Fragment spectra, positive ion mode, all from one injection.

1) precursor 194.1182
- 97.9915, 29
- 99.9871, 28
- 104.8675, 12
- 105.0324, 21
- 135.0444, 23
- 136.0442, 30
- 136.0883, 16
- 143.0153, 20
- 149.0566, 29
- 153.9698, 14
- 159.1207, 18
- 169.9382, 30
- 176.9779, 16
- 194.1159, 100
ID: The ion is C11H16NO2+. A better scan would help confirm this. RT 5.9 min.

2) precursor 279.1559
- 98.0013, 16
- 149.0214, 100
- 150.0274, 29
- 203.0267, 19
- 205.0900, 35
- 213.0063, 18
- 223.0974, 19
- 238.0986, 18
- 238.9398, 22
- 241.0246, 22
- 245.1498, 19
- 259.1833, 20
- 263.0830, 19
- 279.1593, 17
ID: Ion formula probably C14H24NaO4+. Some main peaks are unassigned, so the spectrum may be mixed. RT 6.4 min.

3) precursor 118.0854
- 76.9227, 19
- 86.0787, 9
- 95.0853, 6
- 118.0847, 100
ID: Ion formula probably C5H12NO2+. A better scan would help confirm this. RT 6.3 min.

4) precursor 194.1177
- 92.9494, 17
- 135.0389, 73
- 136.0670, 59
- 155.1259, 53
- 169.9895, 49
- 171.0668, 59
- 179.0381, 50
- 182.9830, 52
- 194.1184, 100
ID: Ion formula probably C11H16NO2+. A better scan would help confirm this. Some main peaks are unassigned, so the spectrum may be mixed. RT 5.8 min.

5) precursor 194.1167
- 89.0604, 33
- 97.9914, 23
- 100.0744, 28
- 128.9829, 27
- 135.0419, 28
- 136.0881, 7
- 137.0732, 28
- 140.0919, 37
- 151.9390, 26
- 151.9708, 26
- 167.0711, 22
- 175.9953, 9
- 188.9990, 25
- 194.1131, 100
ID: Fragments with one fitting formula: 89.0604 C4H9O2+. Often a marker: 89.0604 (polyethylene glycol unit); isomers are possible. Formula: undetermined. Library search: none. RT 5.7 min.

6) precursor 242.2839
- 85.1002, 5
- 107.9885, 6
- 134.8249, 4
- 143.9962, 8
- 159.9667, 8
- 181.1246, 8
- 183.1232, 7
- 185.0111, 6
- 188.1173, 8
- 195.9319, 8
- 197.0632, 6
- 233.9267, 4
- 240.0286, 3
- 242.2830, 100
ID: Ion formula probably C16H36N+. RT 6.0 min.

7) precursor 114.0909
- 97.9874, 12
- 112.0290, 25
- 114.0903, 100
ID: Ion formula probably C6H12NO+. A better scan would help confirm this. RT 5.8 min.

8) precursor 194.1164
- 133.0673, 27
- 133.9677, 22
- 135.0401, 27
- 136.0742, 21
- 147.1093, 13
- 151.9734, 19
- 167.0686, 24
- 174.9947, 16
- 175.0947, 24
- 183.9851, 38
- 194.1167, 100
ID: Ion C11H16NO2+, likely [M+H]+ of C11H15NO2; structure open. Some main peaks are unassigned, so the spectrum may be mixed. RT 6.4 min.

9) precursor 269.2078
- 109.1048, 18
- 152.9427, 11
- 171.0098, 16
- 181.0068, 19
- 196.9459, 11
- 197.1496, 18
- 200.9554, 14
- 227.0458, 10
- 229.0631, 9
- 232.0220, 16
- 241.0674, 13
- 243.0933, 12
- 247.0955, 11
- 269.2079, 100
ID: The ion is C14H30NaO3+. This ion alone may not settle the call. Some main peaks are unassigned, so the spectrum may be mixed. RT 6.1 min.

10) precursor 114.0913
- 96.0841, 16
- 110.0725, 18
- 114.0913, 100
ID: The ion is C6H12NO+. A better scan would help confirm this. RT 5.7 min.

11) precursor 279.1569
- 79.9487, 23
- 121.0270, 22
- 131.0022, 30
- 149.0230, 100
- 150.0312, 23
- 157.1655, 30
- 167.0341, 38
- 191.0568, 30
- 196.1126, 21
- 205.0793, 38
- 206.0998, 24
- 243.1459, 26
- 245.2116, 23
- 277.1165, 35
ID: Ion formula probably C16H23O4+. Some main peaks are unassigned, so the spectrum may be mixed. RT 6.4 min.

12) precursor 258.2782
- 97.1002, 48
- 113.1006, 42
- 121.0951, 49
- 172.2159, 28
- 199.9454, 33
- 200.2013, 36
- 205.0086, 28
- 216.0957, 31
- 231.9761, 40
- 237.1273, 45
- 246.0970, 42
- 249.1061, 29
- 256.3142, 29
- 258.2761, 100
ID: Formula: undetermined. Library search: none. RT 6.1 min.

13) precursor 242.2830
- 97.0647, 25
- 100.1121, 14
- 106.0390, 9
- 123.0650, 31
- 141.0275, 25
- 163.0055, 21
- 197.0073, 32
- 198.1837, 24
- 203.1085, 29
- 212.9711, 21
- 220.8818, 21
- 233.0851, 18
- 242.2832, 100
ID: Ion formula probably C16H36N+. Some main peaks are unassigned, so the spectrum may be mixed. RT 6.1 min.

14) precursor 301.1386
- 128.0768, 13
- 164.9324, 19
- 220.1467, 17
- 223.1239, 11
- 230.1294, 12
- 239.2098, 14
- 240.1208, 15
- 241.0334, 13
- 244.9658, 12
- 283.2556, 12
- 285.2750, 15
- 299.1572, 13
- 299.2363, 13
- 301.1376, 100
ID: The ion is C16H22NaO4+. This ion alone may not settle the call. Some main peaks are unassigned, so the spectrum may be mixed. RT 6.4 min.

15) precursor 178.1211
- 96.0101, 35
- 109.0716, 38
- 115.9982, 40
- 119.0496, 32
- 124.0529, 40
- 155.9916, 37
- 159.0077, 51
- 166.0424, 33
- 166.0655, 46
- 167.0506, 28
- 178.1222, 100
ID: Ion formula probably C11H16NO+. A better scan would help confirm this. Some main peaks are unassigned, so the spectrum may be mixed. RT 5.9 min.

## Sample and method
Source: Homo sapiens
Acquired on: maXis
Preparation in this study: Moist swabs (50% ethanol) extracted in ethanol-water 1:1; reverse phase C18 LC, positive electrospray on a maXis Impact HD QTOF; amitriptyline as internal standard.
Run details: method: C18 reverse phase, ESI positive, maXis Impact HD; material: skin swab, pinky finger; extract: ethanol-water (1:1)
Title: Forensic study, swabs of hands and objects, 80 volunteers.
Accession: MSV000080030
